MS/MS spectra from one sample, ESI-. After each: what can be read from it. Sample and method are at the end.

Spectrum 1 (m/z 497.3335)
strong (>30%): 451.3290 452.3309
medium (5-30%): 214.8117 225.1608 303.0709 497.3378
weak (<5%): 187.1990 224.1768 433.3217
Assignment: Tentative composition C25H45N4O6-. Another ion of the same compound would help confirm this. It comes off at 4.7 min. Collision energy 40.

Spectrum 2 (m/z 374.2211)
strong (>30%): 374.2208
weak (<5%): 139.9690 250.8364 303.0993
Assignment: Tentative composition C18H33ClN3O3-. Another ion of the same compound would help confirm this. It comes off at 4.1 min. Collision energy 40.

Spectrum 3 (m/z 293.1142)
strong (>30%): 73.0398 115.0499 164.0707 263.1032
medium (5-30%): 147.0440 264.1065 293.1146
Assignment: The ion is C14H17N2O5-. Likely class: Carboxylic acids and derivatives. Estimated probability 1.00. It comes off at 4.3 min. Collision energy 40.

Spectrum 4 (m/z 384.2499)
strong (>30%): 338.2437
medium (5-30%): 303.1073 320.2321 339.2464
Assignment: The ion is C19H34N3O5-. It comes off at 4.1 min. Collision energy 40.

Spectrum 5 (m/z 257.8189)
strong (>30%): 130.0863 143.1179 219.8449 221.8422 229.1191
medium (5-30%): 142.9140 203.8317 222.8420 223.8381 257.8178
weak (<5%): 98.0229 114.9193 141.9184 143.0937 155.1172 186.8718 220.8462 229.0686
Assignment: Likely inorganic or metal-containing ion. Estimated probability 0.80. It comes off at 4.0 min. Collision energy 40.

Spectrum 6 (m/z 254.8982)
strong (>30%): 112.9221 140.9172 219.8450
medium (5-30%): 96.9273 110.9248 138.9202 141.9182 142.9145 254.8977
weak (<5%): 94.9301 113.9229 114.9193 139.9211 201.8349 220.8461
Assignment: Likely inorganic or metal-containing ion. Estimated probability 0.80. It comes off at 4.4 min. Collision energy 40.

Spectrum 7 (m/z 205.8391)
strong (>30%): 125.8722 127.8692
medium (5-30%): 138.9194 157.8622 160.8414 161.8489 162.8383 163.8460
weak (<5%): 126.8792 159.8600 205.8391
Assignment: Likely inorganic or metal-containing ion. Estimated probability 0.80. It comes off at 4.5 min. Collision energy 40.

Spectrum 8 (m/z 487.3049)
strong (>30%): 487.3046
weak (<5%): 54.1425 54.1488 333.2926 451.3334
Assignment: Tentative composition C24H44ClN4O4-. Another ion of the same compound would help confirm this. It comes off at 4.6 min. Collision energy 40.

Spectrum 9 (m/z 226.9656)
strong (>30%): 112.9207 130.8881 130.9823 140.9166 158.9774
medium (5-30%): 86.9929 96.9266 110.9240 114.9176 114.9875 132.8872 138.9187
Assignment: Likely inorganic or metal-containing ion. Estimated probability 0.80. It comes off at 4.1 min. Collision energy 40.

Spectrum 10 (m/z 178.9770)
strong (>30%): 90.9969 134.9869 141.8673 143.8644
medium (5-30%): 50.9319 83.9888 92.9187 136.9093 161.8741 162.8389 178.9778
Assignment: Likely inorganic or metal-containing ion. Estimated probability 0.80. It comes off at 4.4 min. Collision energy 40.

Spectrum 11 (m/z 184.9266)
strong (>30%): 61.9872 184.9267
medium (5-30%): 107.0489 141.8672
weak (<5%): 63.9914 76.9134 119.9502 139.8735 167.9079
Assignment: Likely inorganic or metal-containing ion. A better scan would help confirm this. Estimated probability 0.78. It comes off at 4.2 min. Collision energy 40.

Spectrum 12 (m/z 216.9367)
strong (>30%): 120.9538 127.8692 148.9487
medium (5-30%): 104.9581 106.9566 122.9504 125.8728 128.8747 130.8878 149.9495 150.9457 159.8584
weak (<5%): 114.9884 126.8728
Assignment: Likely inorganic or metal-containing ion. Estimated probability 0.80. It comes off at 4.2 min. Collision energy 40.

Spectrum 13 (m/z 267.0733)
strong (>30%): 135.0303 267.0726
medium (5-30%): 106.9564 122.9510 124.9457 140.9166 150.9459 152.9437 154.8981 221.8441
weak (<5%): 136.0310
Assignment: Likely Inosine, O=c1nc[nH]c2c1ncn2C1OC(CO)C(O)C1O (C10H12N4O5, [M-H]-). Likely class: Purine nucleosides. Estimated probability 0.76. It comes off at 4.4 min. Collision energy 40.
Candidates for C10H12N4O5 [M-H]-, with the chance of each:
  0.76 Inosine, O=c1nc[nH]c2c1ncn2C1OC(CO)C(O)C1O
  0.24 other

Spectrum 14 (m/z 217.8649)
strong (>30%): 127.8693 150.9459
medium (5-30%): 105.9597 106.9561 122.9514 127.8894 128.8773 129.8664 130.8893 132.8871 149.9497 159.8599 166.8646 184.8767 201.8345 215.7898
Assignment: Likely inorganic or metal-containing ion. Estimated probability 0.80. It comes off at 4.7 min. Collision energy 40.

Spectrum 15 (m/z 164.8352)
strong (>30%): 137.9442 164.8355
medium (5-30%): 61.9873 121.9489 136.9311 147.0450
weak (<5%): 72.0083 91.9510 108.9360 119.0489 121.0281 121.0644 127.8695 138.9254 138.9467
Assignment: Likely inorganic or metal-containing ion. Estimated probability 0.80. It comes off at 4.2 min. Collision energy 40.

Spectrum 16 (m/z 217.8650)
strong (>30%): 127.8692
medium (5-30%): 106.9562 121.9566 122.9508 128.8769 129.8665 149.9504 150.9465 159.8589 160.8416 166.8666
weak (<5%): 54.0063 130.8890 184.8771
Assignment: Likely inorganic or metal-containing ion. Estimated probability 0.80. It comes off at 4.3 min. Collision energy 40.

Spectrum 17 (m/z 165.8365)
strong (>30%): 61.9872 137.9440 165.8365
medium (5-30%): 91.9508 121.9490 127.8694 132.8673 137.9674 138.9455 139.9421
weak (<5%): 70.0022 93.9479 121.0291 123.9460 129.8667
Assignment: Likely inorganic or metal-containing ion. Estimated probability 0.80. The spectrum may be mixed. It comes off at 4.3 min. Collision energy 40.

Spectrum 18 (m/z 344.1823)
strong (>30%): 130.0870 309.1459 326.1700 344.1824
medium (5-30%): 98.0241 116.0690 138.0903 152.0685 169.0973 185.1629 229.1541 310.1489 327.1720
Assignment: Fragment formulas: 326.1700 C15H24N3O5-, 229.1541 C11H21N2O3-, 130.0870 C6H12NO2-. Ion C15H26N3O6-, likely [M-H]- of C15H27N3O6; structure open. Likely class: Polypeptides. Estimated probability 0.98. It comes off at 4.1 min. Collision energy 40.
Candidates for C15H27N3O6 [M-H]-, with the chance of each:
  0.08 Asp-Leu-Val, CC(C)CC(NC(=O)C(N)CC(=O)O)C(=O)NC(C(=O)O)C(C)C
  0.07 Asp-Val-Ile, CCC(C)C(NC(=O)C(NC(=O)C(N)CC(=O)O)C(C)C)C(=O)O
  0.06 Asp-Val-Leu, CC(C)CC(NC(=O)C(NC(=O)C(N)CC(=O)O)C(C)C)C(=O)O
  0.04 Asp-Ile-Val, CCC(C)C(NC(=O)C(N)CC(=O)O)C(=O)NC(C(=O)O)C(C)C
  0.75 other

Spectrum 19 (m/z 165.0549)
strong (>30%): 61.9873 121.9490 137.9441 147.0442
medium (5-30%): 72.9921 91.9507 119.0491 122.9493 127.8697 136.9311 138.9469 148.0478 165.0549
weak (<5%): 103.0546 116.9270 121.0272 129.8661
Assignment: Precursor loses H2O to 147.0442. The spectrum may be mixed. It comes off at 4.6 min. Collision energy 40.

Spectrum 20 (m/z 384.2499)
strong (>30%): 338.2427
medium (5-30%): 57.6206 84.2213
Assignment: The ion is C19H34N3O5-. A better scan would help confirm this. Estimated probability 0.96. It comes off at 4.0 min. Collision energy 40.

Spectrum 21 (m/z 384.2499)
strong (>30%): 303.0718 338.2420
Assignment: The ion is C19H34N3O5-. A better scan would help confirm this. Estimated probability 0.95. It comes off at 4.3 min. Collision energy 40.

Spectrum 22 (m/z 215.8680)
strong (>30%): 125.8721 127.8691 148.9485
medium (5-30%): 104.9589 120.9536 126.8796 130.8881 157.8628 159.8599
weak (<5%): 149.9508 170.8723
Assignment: Likely inorganic or metal-containing ion. Estimated probability 0.80. It comes off at 4.4 min. Collision energy 40.

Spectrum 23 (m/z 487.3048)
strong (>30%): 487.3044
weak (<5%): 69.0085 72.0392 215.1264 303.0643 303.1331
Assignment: Tentative composition C24H44ClN4O4-. Another ion of the same compound would help confirm this. Estimated probability 0.64. It comes off at 4.7 min. Collision energy 40.

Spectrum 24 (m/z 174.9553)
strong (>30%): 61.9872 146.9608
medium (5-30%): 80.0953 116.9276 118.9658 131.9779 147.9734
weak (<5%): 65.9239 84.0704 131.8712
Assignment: Likely inorganic or metal-containing ion. A better scan would help confirm this. Estimated probability 0.78. It comes off at 3.9 min. Collision energy 40.

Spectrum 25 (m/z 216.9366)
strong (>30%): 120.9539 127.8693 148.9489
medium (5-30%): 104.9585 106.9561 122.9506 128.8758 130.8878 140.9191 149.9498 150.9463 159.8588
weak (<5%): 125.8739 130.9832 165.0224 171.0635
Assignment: Likely inorganic or metal-containing ion. Estimated probability 0.80. It comes off at 4.5 min. Collision energy 40.

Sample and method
Source: Homo sapiens
Mass spectrometer: Thermo Q Exactive HF-X Orbitrap
Strain: SNU-668 Erastin-resistant
Method: negative ion mode
Genotype: non-targeting control shRNA
Material: gastric cancer cells
This injection: sample source: NC4; treatment: Control
Title: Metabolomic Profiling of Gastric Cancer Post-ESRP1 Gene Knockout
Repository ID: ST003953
